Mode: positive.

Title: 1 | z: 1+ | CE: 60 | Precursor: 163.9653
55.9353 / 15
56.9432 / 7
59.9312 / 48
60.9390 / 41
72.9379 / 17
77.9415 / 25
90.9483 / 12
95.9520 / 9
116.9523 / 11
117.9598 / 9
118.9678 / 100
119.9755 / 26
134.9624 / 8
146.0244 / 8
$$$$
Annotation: Reads as inorganic or metal-containing ion. (p = 0.80). It comes off at 2.0 min.

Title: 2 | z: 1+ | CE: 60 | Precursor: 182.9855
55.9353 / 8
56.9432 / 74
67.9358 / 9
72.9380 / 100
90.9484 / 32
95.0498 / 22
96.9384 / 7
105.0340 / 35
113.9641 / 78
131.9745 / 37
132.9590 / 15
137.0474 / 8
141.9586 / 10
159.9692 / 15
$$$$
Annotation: Reads as inorganic or metal-containing ion. (p = 0.80). It comes off at 2.0 min.

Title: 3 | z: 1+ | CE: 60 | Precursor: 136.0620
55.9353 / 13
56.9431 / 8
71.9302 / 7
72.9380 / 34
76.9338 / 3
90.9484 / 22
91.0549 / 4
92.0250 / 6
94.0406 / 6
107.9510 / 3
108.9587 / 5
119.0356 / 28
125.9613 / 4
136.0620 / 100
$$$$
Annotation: The ion is C5H6N5+. It comes off at 2.0 min.

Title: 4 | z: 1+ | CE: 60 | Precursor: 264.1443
55.0552 / 62 C4H7+
55.9354 / 15
56.0504 / 16 C3H6N+
67.0552 / 8 C5H7+
69.0342 / 16 C4H5O+
80.0500 / 8 C5H6N+
81.0343 / 65 C5H5O+
82.0658 / 8 C5H8N+
83.0498 / 21 C5H7O+
84.0815 / 57 C5H10N+
101.0605 / 27 C5H9O2+
112.0758 / 30 C6H10NO+
226.8948 / 15
246.1341 / 100 C11H20NO5+ loss of H2O
$$$$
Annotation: Ion C11H22NO6+, likely [M+H]+ of C11H21NO6; structure open. (p = 0.85). It comes off at 2.0 min.

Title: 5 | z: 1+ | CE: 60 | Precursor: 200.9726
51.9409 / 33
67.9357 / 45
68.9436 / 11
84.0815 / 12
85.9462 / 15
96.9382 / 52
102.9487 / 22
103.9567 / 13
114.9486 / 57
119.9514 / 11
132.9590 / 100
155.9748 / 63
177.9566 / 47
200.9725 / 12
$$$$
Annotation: Reads as inorganic or metal-containing ion. (p = 0.80). It comes off at 2.1 min.

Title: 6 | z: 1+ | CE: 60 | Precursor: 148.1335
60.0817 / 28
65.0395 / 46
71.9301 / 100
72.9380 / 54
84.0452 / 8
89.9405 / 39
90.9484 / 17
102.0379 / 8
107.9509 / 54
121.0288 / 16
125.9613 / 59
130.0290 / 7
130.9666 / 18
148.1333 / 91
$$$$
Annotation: The ion is C7H18NO2+. This scan alone may not settle the call. Much of the strong signal is not assigned to this ion. It comes off at 2.1 min.

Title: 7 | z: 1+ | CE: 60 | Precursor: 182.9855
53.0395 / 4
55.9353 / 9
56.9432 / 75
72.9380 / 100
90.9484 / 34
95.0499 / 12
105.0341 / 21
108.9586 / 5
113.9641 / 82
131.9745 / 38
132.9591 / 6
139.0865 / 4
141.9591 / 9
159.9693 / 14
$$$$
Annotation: Reads as inorganic or metal-containing ion. (p = 0.80). It comes off at 2.2 min.

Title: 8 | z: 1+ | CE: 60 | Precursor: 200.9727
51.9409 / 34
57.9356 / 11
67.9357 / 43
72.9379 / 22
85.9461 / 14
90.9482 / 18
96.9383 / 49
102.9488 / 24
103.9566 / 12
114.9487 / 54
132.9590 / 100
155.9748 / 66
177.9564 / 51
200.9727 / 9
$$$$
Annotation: Reads as inorganic or metal-containing ion. (p = 0.80). It comes off at 2.3 min.

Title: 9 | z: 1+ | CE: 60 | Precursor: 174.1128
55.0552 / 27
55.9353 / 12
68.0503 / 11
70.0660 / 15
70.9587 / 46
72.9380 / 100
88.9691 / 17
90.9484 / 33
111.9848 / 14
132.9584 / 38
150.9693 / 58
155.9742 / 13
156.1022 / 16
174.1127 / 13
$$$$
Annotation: The ion is C8H16NO3+. This scan alone may not settle the call. Much of the strong signal is not assigned to this ion. The spectrum may be mixed. It comes off at 2.3 min.

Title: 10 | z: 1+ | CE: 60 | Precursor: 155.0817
67.9357 / 8
68.0503 / 10 C4H6N+ loss of C3H5NO2
68.9436 / 6
72.9380 / 47
90.9483 / 14
95.0610 / 100 C5H7N2+ loss of C2H4O2
96.9383 / 4
109.0765 / 11 C6H9N2+ loss of CH2O2
113.9641 / 10
131.9744 / 5
132.9589 / 6
137.0711 / 28 C7H9N2O+ loss of H2O
138.0551 / 7 C7H8NO2+ loss of NH3
155.0816 / 7 C7H11N2O2+ precursor
$$$$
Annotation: Tentative composition C7H11N2O2+. This scan alone may not settle the call. (p = 0.77). It comes off at 2.3 min.

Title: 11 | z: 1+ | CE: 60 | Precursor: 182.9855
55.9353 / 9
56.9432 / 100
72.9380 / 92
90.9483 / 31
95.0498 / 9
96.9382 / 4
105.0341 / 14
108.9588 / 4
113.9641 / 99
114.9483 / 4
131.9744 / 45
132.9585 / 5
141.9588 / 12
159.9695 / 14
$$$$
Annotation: Reads as inorganic or metal-containing ion. (p = 0.80). It comes off at 2.3 min.

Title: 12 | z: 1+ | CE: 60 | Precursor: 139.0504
54.9478 / 13
56.9432 / 12
57.9357 / 21
66.0347 / 19 C4H4N+ loss of C2H3NO2
68.0504 / 11 C4H6N+ loss of C2HNO2
70.9427 / 15
72.9380 / 13
93.0454 / 100 C5H5N2+ loss of CH2O2
95.0611 / 25 C5H7N2+ loss of CO2
112.0398 / 26 C5H6NO2+ loss of HCN
116.9664 / 8
116.9734 / 13
121.0400 / 95 C6H5N2O+ loss of H2O
139.0506 / 88 C6H7N2O2+ precursor
$$$$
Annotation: Tentatively Urocanic acid, O=C(O)C=Cc1cnc[nH]1 (C6H6N2O2, [M+H]+). Class: Azoles. (p = 0.54). It comes off at 2.4 min.
Chance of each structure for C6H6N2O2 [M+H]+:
  Urocanic acid, O=C(O)C=Cc1cnc[nH]1 54%
  2-(2H-pyrimidin-5-ylidene)acetic acid, O=C(O)C=C1C=NCN=C1 28%
  2-(1H-pyrimidin-6-ylidene)acetic acid, O=C(O)C=C1C=CN=CN1 7%
  not listed 11%

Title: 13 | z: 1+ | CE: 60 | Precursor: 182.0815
55.9353 / 2
56.9432 / 17
68.0504 / 6 C4H6N+
72.9379 / 18
87.0448 / 62 C4H7O2+ loss of C5H5NO
90.9485 / 6
91.0548 / 7 C7H7+ loss of C2H5NO3
95.0497 / 4 C6H7O+ loss of C3H5NO2
96.0450 / 100 C5H6NO+ loss of C4H6O2
109.0764 / 3
113.9641 / 15
131.9745 / 5
136.0760 / 2
182.0815 / 23 C9H12NO3+ precursor
$$$$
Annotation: Tentative composition C9H12NO3+. (p = 0.61). It comes off at 2.4 min.
Chance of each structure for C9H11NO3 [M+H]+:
  4-(2-Formyl-1H-pyrrol-1-yl)butanoic acid, O=Cc1cccn1CCCC(=O)O 15%
  not listed 85%

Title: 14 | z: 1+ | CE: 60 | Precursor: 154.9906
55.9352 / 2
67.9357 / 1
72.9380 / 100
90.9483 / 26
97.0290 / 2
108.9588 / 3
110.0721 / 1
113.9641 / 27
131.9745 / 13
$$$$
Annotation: Reads as inorganic or metal-containing ion. (p = 0.80). It comes off at 2.6 min.

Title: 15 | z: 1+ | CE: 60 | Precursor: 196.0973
55.0552 / 54 C4H7+
59.0501 / 18 C3H7O+
72.9380 / 96
80.0501 / 11 C5H6N+
90.9483 / 37
91.0550 / 17 C7H7+
96.0450 / 100 C5H6NO+
101.0603 / 15 C5H9O2+ loss of C5H5NO
108.0450 / 10 C6H6NO+ loss of C4H8O2
113.9641 / 37
131.9745 / 23
136.0761 / 10 C8H10NO+ loss of C2H4O2
168.1022 / 10 C9H14NO2+ loss of CO
196.0970 / 36 C10H14NO3+ precursor
$$$$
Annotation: Tentative composition C10H14NO3+. (p = 0.84). It comes off at 2.7 min.

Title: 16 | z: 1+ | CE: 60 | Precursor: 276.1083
53.0395 / 10 C4H5+
55.0552 / 12 C4H7+
56.0504 / 12 C3H6N+
69.0344 / 14 C4H5O+
70.0660 / 20 C4H8N+
81.0343 / 11 C5H5O+
84.0452 / 30 C4H6NO+
84.0815 / 15 C5H10N+
96.0450 / 66 C5H6NO+
97.0290 / 11 C5H5O2+
98.0606 / 15 C5H8NO+
126.0553 / 27 C6H8NO2+
138.0551 / 100 C7H8NO2+
144.0658 / 21 C6H10NO3+
$$$$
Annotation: The ion is C11H18NO7+. Class: Organooxygen compounds. (p = 1.00). It comes off at 2.7 min.
Chance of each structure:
  N-Acetylmuramic Acid, CC(=O)NC1C(O)OC(CO)C(O)C1OC(C)C(=O)O as [M+H-H2O]+ 34%
  CC(O)=NC1C2OCC(O2)C(O)C1OC(C)C(=O)O as [M+H]+ 30%
  not listed 36%

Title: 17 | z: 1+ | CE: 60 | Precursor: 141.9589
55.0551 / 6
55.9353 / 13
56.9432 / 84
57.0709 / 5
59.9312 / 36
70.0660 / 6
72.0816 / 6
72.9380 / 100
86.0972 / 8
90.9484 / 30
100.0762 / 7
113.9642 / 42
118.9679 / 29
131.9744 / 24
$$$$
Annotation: Reads as inorganic or metal-containing ion. (p = 0.80). It comes off at 2.8 min.

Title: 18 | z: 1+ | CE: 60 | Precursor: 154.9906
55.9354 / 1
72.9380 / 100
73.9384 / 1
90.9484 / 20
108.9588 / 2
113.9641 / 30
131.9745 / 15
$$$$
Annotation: Reads as inorganic or metal-containing ion. (p = 0.80). It comes off at 2.8 min.

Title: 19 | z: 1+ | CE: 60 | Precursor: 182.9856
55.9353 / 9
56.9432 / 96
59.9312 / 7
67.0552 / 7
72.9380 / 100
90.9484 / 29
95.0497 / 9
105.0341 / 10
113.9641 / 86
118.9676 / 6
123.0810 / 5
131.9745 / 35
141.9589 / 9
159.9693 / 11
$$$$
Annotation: Reads as inorganic or metal-containing ion. (p = 0.80). It comes off at 2.9 min.

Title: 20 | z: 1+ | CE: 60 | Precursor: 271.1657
55.0552 / 51 C4H7+
56.0504 / 10 C3H6N+
59.0500 / 10 C3H7O+
68.0502 / 9 C4H6N+
70.0659 / 14 C4H8N+
80.0502 / 11 C5H6N+
82.0659 / 12 C5H8N+
84.0815 / 14 C5H10N+
91.0550 / 12 C7H7+
94.0658 / 24 C6H8N+
98.0971 / 11 C6H12N+
108.0813 / 12 C7H10N+
136.0758 / 10 C8H10NO+
271.1654 / 100 C13H23N2O4+ precursor
$$$$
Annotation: Tentative composition C13H23N2O4+. (p = 0.55). It comes off at 3.0 min.
Chance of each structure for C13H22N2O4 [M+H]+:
  O=C(O)CCCCN=CCC=NCCCCC(=O)O (in silico) 20%
  not listed 80%

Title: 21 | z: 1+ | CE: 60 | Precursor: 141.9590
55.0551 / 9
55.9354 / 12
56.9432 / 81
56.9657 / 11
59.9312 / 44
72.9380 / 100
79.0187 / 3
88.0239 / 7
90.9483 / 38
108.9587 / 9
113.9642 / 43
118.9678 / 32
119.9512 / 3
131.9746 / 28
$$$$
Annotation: Reads as inorganic or metal-containing ion. (p = 0.80). It comes off at 3.0 min.

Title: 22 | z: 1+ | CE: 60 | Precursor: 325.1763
55.0552 / 100 C4H7+
59.0500 / 22 C3H7O+
80.0502 / 24 C5H6N+
82.0657 / 12 C5H8N+
83.0499 / 17 C5H7O+
84.0815 / 34 C5H10N+
101.0603 / 15 C5H9O2+
124.0637 / 24 C6H8N2O+•
125.0713 / 42 C6H9N2O+
126.0553 / 70 C6H8NO2+
163.0869 / 10 C9H11N2O+
207.1130 / 22 C11H15N2O2+
225.1237 / 15 C11H17N2O3+
325.1761 / 59 C16H25N2O5+ precursor
$$$$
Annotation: Tentative composition C16H25N2O5+. The call may need more than this one scan. (p = 0.61). It comes off at 3.0 min.

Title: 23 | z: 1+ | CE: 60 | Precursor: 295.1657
55.0552 / 82 C4H7+
84.0451 / 22 C4H6NO+
84.0817 / 26 C5H10N+
86.0971 / 19 C5H12N+
91.0549 / 90 C7H7+
95.0610 / 31 C5H7N2+
103.0546 / 20 C8H7+
119.0496 / 25 C8H7O+
120.0811 / 53 C8H10N+
133.0765 / 23 C8H9N2+
136.0620 / 31 C4H10NO4+
136.0759 / 78 C8H10NO+
195.1131 / 34 C10H15N2O2+
295.1660 / 100 C15H23N2O4+ precursor
$$$$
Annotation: [M+H]+ of C15H22N2O4; a weak lead is H-Tyr-Leu-OH, CC(C)CC(NC(=O)C(N)Cc1ccc(O)cc1)C(=O)O or something close to it. The call may need more than this one scan. (p = 0.54). It comes off at 3.0 min.

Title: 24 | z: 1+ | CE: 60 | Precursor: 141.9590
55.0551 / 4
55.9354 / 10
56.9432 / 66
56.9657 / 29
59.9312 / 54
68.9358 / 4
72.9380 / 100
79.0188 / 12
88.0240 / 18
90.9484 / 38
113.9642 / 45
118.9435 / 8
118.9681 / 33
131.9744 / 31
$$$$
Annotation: Reads as inorganic or metal-containing ion. (p = 0.80). It comes off at 3.2 min.

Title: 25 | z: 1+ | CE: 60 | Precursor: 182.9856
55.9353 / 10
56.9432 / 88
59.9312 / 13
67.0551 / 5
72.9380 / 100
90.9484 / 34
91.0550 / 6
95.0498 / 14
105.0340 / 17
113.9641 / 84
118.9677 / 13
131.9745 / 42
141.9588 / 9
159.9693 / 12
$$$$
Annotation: Reads as inorganic or metal-containing ion. (p = 0.80). It comes off at 3.2 min.

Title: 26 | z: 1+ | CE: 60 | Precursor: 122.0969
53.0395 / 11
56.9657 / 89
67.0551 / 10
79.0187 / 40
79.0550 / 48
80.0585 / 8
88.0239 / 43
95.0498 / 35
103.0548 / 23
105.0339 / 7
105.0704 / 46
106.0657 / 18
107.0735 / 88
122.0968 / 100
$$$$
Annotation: Ion C8H12N+, likely [M+H]+ of C8H11N; structure open. It comes off at 3.2 min.

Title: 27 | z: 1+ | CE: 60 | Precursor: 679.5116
55.0551 / 7 C4H7+
69.0707 / 27 C5H9+
79.0550 / 18 C6H7+
96.0814 / 46 C6H10N+
97.0655 / 4
113.1079 / 16 C6H13N2+
114.0918 / 100 C6H12NO+
209.1654 / 8 C12H21N2O+
228.1596 / 4
322.2502 / 8 C18H32N3O2+
435.3338 / 7
548.4165 / 6
661.5019 / 8
679.5112 / 11 C36H67N6O6+ precursor
$$$$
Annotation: [M+H]+ of C36H66N6O6, probably O=C1CCCCCNC(=O)CCCCCNC(=O)CCCCCNC(=O)CCCCCNC(=O)CCCCCNC(=O)CCCCCN1. Class: Lactams. (p = 0.73). It comes off at 3.5 min.
Chance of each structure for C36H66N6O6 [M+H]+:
  O=C1CCCCCNC(=O)CCCCCNC(=O)CCCCCNC(=O)CCCCCNC(=O)CCCCCNC(=O)CCCCCN1 73%
  not listed 27%

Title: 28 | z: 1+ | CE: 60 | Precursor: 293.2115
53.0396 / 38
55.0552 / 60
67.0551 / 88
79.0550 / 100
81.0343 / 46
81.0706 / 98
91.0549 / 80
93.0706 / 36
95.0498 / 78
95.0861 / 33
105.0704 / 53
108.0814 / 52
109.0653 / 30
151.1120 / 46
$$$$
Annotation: Low-mass fragments fit 151.1120 C10H15O+, 109.0653 C7H9O+, 105.0704 C8H9+, 95.0861 C7H11+, 95.0498 C6H7O+, 93.0706 C7H9+, 91.0549 C7H7+, 81.0706 C6H9+, 81.0343 C5H5O+, 79.0550 C6H7+. Formula: undetermined. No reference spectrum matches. It comes off at 3.5 min.

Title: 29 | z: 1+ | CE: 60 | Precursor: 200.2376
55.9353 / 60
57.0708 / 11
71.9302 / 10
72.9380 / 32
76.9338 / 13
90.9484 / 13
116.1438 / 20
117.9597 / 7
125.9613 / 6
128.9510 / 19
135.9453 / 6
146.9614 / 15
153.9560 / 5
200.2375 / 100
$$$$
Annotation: Tentative composition C13H30N+. Much of the strong signal is not assigned to this ion. It comes off at 3.5 min.

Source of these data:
Instrument: Thermo Q Exactive Orbitrap
Preparation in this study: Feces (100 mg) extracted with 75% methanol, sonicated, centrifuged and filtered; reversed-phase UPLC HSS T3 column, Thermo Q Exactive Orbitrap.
Sample metadata: run type: pooled QC; duration: 2 weeks; material: Feces; chromatography: Reversed phase; ACQUITY UPLC HSS T3 (100 x 2.1mm, 1.8um)
Dataset: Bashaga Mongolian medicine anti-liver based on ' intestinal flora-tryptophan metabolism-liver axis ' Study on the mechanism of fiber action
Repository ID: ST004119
